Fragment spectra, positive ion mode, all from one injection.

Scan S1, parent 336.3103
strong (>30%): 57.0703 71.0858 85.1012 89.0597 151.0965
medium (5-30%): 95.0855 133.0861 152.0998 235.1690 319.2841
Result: [M+NH4]+ of C18H38O4; probably Triethylene Glycol Monododecyl Ether, CCCCCCCCCCCCOCCOCCOCCO or a near isomer. Likely class: Organooxygen compounds. Elutes at 355 s.
Assigned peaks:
  m/z 319.2841 C18H39O4+ (loss of NH3)
  m/z 151.0965 C6H15O4+ (loss of C12H27N)
  m/z 95.0855 C7H11+
  m/z 85.1012 C6H13+
  m/z 71.0858 C5H11+
  m/z 57.0703 C4H9+
Chance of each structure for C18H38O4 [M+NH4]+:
  Triethylene Glycol Monododecyl Ether, CCCCCCCCCCCCOCCOCCOCCO: 0.78
  2-[2-[2-(10-methylundecoxy)ethoxy]ethoxy]ethanol, CC(C)CCCCCCCCCOCCOCCOCCO: 0.03
  none of these: 0.19

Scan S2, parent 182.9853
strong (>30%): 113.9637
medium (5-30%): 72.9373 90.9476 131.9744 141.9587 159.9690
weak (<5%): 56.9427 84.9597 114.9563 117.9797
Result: Reads as inorganic or metal-containing ion. Elutes at 307 s.

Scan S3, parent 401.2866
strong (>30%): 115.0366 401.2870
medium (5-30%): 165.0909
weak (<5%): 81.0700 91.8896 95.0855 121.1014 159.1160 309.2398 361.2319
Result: Ion C20H42NaO6+, likely [M+Na]+ of C20H42O6; structure open. This ion alone may not settle the call. Elutes at 310 s.
Assigned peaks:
  m/z 401.2870 precursor
  m/z 309.2398 C17H34NaO3+ (loss of C3H8O3)
  m/z 165.0909 C10H13O2+
  m/z 159.1160 C12H15+
  m/z 121.1014 C9H13+
  m/z 115.0366 C3H8NaO3+
  m/z 95.0855 C7H11+
  m/z 81.0700 C6H9+

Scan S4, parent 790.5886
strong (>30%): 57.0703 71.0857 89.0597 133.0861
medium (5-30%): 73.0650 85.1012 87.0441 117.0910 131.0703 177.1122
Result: Ion C39H84NO14+, likely [M+NH4]+ of C39H80O14; structure open. Likely class: Organooxygen compounds. Elutes at 349 s.
Assigned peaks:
  m/z 177.1122 C8H17O4+
  m/z 133.0861 C6H13O3+
  m/z 131.0703 C6H11O3+
  m/z 117.0910 C6H13O2+
  m/z 89.0597 C4H9O2+
  m/z 87.0441 C4H7O2+
  m/z 85.1012 C6H13+
  m/z 73.0650 C4H9O+
  m/z 71.0857 C5H11+
  m/z 57.0703 C4H9+
Chance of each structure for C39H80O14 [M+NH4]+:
  CCCCCCCCCCCCCOCCOCCOCCOCCOCCOCCOCCOCCOCCOCCOCCOCCOCCO: 0.26
  CC(C)CCCCCCCCCCOCCOCCOCCOCCOCCOCCOCCOCCOCCOCCOCCOCCOCCO: 0.05
  none of these: 0.69

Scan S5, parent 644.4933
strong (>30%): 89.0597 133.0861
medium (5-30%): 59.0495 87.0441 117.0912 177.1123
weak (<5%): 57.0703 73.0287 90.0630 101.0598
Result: Ion C32H70NO11+, likely [M+NH4]+ of C32H66O11; structure open. Elutes at 353 s.
Assigned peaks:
  m/z 177.1123 C8H17O4+
  m/z 133.0861 C6H13O3+
  m/z 117.0912 C6H13O2+
  m/z 101.0598 C5H9O2+
  m/z 89.0597 C4H9O2+
  m/z 87.0441 C4H7O2+
  m/z 59.0495 C3H7O+
Chance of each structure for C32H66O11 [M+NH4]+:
  CCCCCCCCCCCCOCCOCCOCCOCCOCCOCCOCCOCCOCCOCCO: 0.37
  CC(C)CC(C)CC(CC(C)C)OCCOCCOCCOCCOCCOCCOCCOCCOCCOCCO: 0.06
  CCCCCCCCCCC(C)OCCOCCOCCOCCOCCOCCOCCOCCOCCOCCO (in silico): 0.04
  none of these: 0.53

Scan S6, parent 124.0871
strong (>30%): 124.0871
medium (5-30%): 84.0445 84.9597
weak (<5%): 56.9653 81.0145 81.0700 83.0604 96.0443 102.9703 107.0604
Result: Ion formula probably C6H10N3+. Elutes at 359 s.

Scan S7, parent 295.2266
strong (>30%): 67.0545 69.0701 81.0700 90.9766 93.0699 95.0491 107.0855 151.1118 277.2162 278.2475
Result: Ion C18H31O3+, likely [M+H]+ of C18H30O3; structure open. Likely class: Fatty Acyls. Elutes at 343 s.
Assigned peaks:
  m/z 277.2162 C18H29O2+ (loss of H2O)
  m/z 151.1118 C10H15O+ (loss of C8H16O2)
  m/z 107.0855 C8H11+ (loss of C10H20O3)
  m/z 95.0491 C6H7O+
  m/z 93.0699 C7H9+
  m/z 81.0700 C6H9+
  m/z 69.0701 C5H9+
  m/z 67.0545 C5H7+

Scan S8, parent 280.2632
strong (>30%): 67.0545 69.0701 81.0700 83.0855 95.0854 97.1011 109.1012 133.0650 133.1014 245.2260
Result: The ion is C18H34NO+. Likely class: Fatty Acyls. Elutes at 305 s.
Assigned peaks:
  m/z 245.2260 C18H29+ (loss of H2O + NH3)
  m/z 133.1014 C10H13+ (loss of C8H21NO)
  m/z 109.1012 C8H13+ (loss of C10H21NO)
  m/z 97.1011 C7H13+ (loss of C11H21NO)
  m/z 95.0854 C7H11+ (loss of C11H23NO)
  m/z 83.0855 C6H11+ (loss of C12H23NO)
  m/z 81.0700 C6H9+ (loss of C12H25NO)
  m/z 69.0701 C5H9+
  m/z 67.0545 C5H7+

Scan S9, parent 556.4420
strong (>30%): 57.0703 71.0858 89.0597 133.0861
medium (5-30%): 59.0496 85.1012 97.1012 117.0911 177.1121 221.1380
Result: [M+NH4]+ of C28H58O9; probably Octaethylene glycol monododecyl ether, CCCCCCCCCCCCOCCOCCOCCOCCOCCOCCOCCOCCO or a near isomer. Likely class: Organooxygen compounds. Elutes at 340 s.
Assigned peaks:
  m/z 221.1380 C10H21O5+
  m/z 177.1121 C8H17O4+
  m/z 133.0861 C6H13O3+
  m/z 117.0911 C6H13O2+
  m/z 97.1012 C7H13+
  m/z 89.0597 C4H9O2+
  m/z 85.1012 C6H13+
  m/z 71.0858 C5H11+
  m/z 59.0496 C3H7O+
  m/z 57.0703 C4H9+
Chance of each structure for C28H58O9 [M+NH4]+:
  Octaethylene glycol monododecyl ether, CCCCCCCCCCCCOCCOCCOCCOCCOCCOCCOCCOCCO: 0.73
  none of these: 0.27

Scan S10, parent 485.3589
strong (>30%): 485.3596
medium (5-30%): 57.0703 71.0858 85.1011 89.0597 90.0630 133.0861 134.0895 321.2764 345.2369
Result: Ion C29H50NaO4+, likely [M+Na]+ of C29H50O4; structure open. This ion alone may not settle the call. Elutes at 359 s.
Assigned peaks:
  m/z 485.3596 precursor
  m/z 321.2764 C19H38NaO2+ (loss of C10H12O2)
  m/z 85.1011 C6H13+
  m/z 71.0858 C5H11+
  m/z 57.0703 C4H9+

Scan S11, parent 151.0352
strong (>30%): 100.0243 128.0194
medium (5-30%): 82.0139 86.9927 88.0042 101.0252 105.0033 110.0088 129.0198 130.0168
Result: Probably not a sample metabolite as such: magnesium adduct ion, MgC5H7N2O2+. Elutes at 331 s.

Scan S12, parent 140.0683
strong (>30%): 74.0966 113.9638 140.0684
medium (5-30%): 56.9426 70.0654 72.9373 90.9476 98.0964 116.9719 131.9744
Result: Small ions: 70.0654 C4H8N+. Often a marker: 70.0654 (proline immonium); isomers are possible. No confident formula. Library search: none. Elutes at 309 s.

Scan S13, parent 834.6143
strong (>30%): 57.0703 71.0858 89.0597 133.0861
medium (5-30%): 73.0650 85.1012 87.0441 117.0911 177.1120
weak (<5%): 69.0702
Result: Ion C41H88NO15+, likely [M+NH4]+ of C41H84O15; structure open. Likely class: Organooxygen compounds. Elutes at 350 s.
Assigned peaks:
  m/z 177.1120 C8H17O4+
  m/z 133.0861 C6H13O3+
  m/z 117.0911 C6H13O2+
  m/z 89.0597 C4H9O2+
  m/z 87.0441 C4H7O2+
  m/z 85.1012 C6H13+
  m/z 73.0650 C4H9O+
  m/z 71.0858 C5H11+
  m/z 69.0702 C5H9+
  m/z 57.0703 C4H9+
Chance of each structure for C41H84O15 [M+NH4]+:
  CCCCCCCCCCCCCOCCOCCOCCOCCOCCOCCOCCOCCOCCOCCOCCOCCOCCOCCO: 0.28
  CC(C)CCCCCCCCCCOCCOCCOCCOCCOCCOCCOCCOCCOCCOCCOCCOCCOCCOCCO: 0.06
  none of these: 0.66

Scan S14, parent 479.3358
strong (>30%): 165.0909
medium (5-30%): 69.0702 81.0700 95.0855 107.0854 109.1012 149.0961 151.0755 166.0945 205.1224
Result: Ion C28H47O6+, likely [M+H]+ of C28H46O6; structure open. Elutes at 309 s.
Assigned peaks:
  m/z 205.1224 C13H17O2+
  m/z 165.0909 C10H13O2+
  m/z 151.0755 C9H11O2+
  m/z 149.0961 C10H13O+
  m/z 109.1012 C8H13+
  m/z 107.0854 C8H11+
  m/z 95.0855 C7H11+
  m/z 81.0700 C6H9+
  m/z 69.0702 C5H9+

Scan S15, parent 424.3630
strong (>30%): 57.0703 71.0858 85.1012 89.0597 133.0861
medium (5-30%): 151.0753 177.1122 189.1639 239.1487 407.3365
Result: Tentatively Laureth-5, CCCCCCCCCCCCOCCOCCOCCOCCOCCO or a related isomer (C22H46O6, [M+NH4]+). Likely class: Organooxygen compounds. Elutes at 342 s.
Assigned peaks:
  m/z 407.3365 C22H47O6+ (loss of NH3)
  m/z 239.1487 C10H23O6+ (loss of C12H27N)
  m/z 189.1639 C14H21+
  m/z 151.0753 C9H11O2+
  m/z 85.1012 C6H13+
  m/z 71.0858 C5H11+
  m/z 57.0703 C4H9+
Chance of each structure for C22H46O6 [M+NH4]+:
  Laureth-5, CCCCCCCCCCCCOCCOCCOCCOCCOCCO: 0.67
  CCCCCC(C)CCCCCOCCOCCOCCOCCOCCO: 0.07
  CCCCCCCCC(C)CCOCCOCCOCCOCCOCCO: 0.06
  CCCCCCC(C)CCCCOCCOCCOCCOCCOCCO: 0.03
  none of these: 0.17

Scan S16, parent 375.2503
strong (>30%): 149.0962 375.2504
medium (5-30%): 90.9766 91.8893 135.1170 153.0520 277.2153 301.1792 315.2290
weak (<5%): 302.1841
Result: Ion C21H36NaO4+, likely [M+Na]+ of C21H36O4; structure open. A better scan would help confirm this. Elutes at 317 s.
Assigned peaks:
  m/z 375.2504 precursor
  m/z 315.2290 C19H32NaO2+ (loss of C2H4O2)
  m/z 153.0520 C6H10NaO3+
  m/z 149.0962 C10H13O+
  m/z 135.1170 C10H15+

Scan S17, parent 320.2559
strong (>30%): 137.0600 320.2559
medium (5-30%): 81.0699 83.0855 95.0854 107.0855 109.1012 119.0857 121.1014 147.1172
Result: Small ions: 119.0857 C9H11+, 109.1012 C8H13+, 107.0855 C8H11+, 95.0854 C7H11+, 83.0855 C6H11+, 81.0699 C6H9+. No confident formula. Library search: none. Elutes at 316 s.

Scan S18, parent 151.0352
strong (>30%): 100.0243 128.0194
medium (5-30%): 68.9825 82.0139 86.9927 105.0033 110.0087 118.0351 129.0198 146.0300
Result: Probably not a sample metabolite as such: magnesium adduct ion, MgC5H7N2O2+. Elutes at 299 s.

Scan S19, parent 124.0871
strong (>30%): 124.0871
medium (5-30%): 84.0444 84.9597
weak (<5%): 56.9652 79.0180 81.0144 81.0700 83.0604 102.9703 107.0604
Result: Ion formula probably C6H10N3+. The call may need more than this one scan. Elutes at 337 s.

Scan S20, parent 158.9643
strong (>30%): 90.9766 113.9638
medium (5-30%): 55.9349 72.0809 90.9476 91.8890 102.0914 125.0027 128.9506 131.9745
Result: Reads as inorganic or metal-containing ion. A better scan would help confirm this. Elutes at 322 s.

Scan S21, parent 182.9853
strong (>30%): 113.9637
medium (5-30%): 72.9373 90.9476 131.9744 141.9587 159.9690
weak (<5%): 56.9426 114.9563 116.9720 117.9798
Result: Reads as inorganic or metal-containing ion. Elutes at 318 s.

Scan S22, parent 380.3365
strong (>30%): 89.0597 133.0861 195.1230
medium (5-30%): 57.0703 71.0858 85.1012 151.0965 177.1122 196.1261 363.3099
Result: Tentatively 3,6,9,12-Tetraoxatetracosan-1-ol, CCCCCCCCCCCCOCCOCCOCCOCCO or a related isomer (C20H42O5, [M+NH4]+). Likely class: Organooxygen compounds. Elutes at 365 s.
Assigned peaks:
  m/z 363.3099 C20H43O5+ (loss of NH3)
  m/z 195.1230 C8H19O5+ (loss of C12H27N)
  m/z 151.0965 C6H15O4+
  m/z 85.1012 C6H13+
  m/z 71.0858 C5H11+
  m/z 57.0703 C4H9+
Chance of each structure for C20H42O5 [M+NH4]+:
  3,6,9,12-Tetraoxatetracosan-1-ol, CCCCCCCCCCCCOCCOCCOCCOCCO: 0.67
  2-[2-[2-(2-dodecan-2-yloxyethoxy)ethoxy]ethoxy]ethanol, CCCCCCCCCCC(C)OCCOCCOCCOCCO: 0.09
  2-[2-[2-(2-dodecan-3-yloxyethoxy)ethoxy]ethoxy]ethanol, CCCCCCCCCC(CC)OCCOCCOCCOCCO: 0.06
  none of these: 0.18

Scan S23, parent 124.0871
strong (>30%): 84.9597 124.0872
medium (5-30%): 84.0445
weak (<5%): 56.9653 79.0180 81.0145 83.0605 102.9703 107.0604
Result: Ion formula probably C6H10N3+. The call may need more than this one scan. Elutes at 325 s.

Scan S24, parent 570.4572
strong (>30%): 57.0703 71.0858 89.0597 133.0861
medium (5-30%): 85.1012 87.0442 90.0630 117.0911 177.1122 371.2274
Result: Tentatively CCCCCCCCCCCCCOCCOCCOCCOCCOCCOCCOCCOCCO or a related isomer (C29H60O9, [M+NH4]+). Likely class: Organooxygen compounds. Elutes at 353 s.
Assigned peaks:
  m/z 371.2274 C16H35O9+ (loss of C13H29N)
  m/z 177.1122 C8H17O4+
  m/z 133.0861 C6H13O3+
  m/z 117.0911 C6H13O2+
  m/z 89.0597 C4H9O2+
  m/z 87.0442 C4H7O2+
  m/z 85.1012 C6H13+
  m/z 71.0858 C5H11+
  m/z 57.0703 C4H9+
Chance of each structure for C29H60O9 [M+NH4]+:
  CCCCCCCCCCCCCOCCOCCOCCOCCOCCOCCOCCOCCO: 0.41
  CC(C)CCCCCCCCCCOCCOCCOCCOCCOCCOCCOCCOCCO: 0.10
  none of these: 0.49

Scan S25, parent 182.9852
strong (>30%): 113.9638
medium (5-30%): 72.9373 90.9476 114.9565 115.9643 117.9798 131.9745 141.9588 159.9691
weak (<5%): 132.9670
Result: Reads as inorganic or metal-containing ion. Elutes at 355 s.

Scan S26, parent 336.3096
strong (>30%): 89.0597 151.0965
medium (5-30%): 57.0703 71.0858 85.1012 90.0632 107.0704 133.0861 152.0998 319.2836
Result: [M+NH4]+ of C18H38O4; probably Triethylene Glycol Monododecyl Ether, CCCCCCCCCCCCOCCOCCOCCO or a near isomer. Likely class: Organooxygen compounds. Elutes at 366 s.
Assigned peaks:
  m/z 319.2836 C18H39O4+ (loss of NH3)
  m/z 151.0965 C6H15O4+ (loss of C12H27N)
  m/z 107.0704 C4H11O3+
  m/z 85.1012 C6H13+
  m/z 71.0858 C5H11+
  m/z 57.0703 C4H9+
Chance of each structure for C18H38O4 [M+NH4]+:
  Triethylene Glycol Monododecyl Ether, CCCCCCCCCCCCOCCOCCOCCO: 0.78
  2-[2-[2-(10-methylundecoxy)ethoxy]ethoxy]ethanol, CC(C)CCCCCCCCCOCCOCCOCCO: 0.03
  none of these: 0.19

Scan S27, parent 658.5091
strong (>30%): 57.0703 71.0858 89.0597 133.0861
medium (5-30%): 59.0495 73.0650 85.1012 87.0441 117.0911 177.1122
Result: Tentatively C13-Alcohol-10-ethoxylate, CCCCCCCCCCCCCOCCOCCOCCOCCOCCOCCOCCOCCOCCOCCO or a related isomer (C33H68O11, [M+NH4]+). Likely class: Organooxygen compounds. Elutes at 352 s.
Assigned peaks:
  m/z 177.1122 C8H17O4+
  m/z 133.0861 C6H13O3+
  m/z 117.0911 C6H13O2+
  m/z 89.0597 C4H9O2+
  m/z 87.0441 C4H7O2+
  m/z 85.1012 C6H13+
  m/z 73.0650 C4H9O+
  m/z 71.0858 C5H11+
  m/z 59.0495 C3H7O+
  m/z 57.0703 C4H9+
Chance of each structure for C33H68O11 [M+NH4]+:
  C13-Alcohol-10-ethoxylate, CCCCCCCCCCCCCOCCOCCOCCOCCOCCOCCOCCOCCOCCOCCO: 0.38
  CC(C)CCCCCCCCCCOCCOCCOCCOCCOCCOCCOCCOCCOCCOCCO: 0.04
  none of these: 0.58

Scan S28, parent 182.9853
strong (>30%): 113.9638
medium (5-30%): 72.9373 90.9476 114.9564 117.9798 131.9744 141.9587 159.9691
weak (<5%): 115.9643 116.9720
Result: Reads as inorganic or metal-containing ion. Elutes at 342 s.

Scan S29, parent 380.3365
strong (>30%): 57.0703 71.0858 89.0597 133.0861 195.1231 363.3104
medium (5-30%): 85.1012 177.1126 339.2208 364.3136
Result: [M+NH4]+ of C20H42O5; probably 3,6,9,12-Tetraoxatetracosan-1-ol, CCCCCCCCCCCCOCCOCCOCCOCCO or a near isomer. Likely class: Organooxygen compounds. Elutes at 355 s.
Assigned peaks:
  m/z 363.3104 C20H43O5+ (loss of NH3)
  m/z 195.1231 C8H19O5+ (loss of C12H27N)
  m/z 85.1012 C6H13+
  m/z 71.0858 C5H11+
  m/z 57.0703 C4H9+
Chance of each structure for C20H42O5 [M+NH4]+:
  3,6,9,12-Tetraoxatetracosan-1-ol, CCCCCCCCCCCCOCCOCCOCCOCCO: 0.78
  2-[2-[2-[2-(3-methylundecoxy)ethoxy]ethoxy]ethoxy]ethanol, CCCCCCCCC(C)CCOCCOCCOCCOCCO: 0.03
  none of these: 0.19

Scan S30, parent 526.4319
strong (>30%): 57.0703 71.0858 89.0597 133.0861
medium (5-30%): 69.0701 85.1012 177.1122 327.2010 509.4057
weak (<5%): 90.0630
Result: Tentatively CCCCCCCCCCCCCOCCOCCOCCOCCOCCOCCOCCO or a related isomer (C27H56O8, [M+NH4]+). Likely class: Organooxygen compounds. Elutes at 355 s.
Assigned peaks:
  m/z 509.4057 C27H57O8+ (loss of NH3)
  m/z 327.2010 C14H31O8+ (loss of C13H29N)
  m/z 85.1012 C6H13+
  m/z 71.0858 C5H11+
  m/z 69.0701 C5H9+
  m/z 57.0703 C4H9+
Chance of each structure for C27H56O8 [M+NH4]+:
  CCCCCCCCCCCCCOCCOCCOCCOCCOCCOCCOCCO: 0.69
  CC(C)CCCCCCCCCCOCCOCCOCCOCCOCCOCCOCCO: 0.04
  none of these: 0.27

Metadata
Organism or sample type: Homo sapiens
MS platform: Q Exactive
Clinical group: schizophrenia
Material: stool
Method: positive mode, Q Exactive
Project: Schizophrenia and aging study
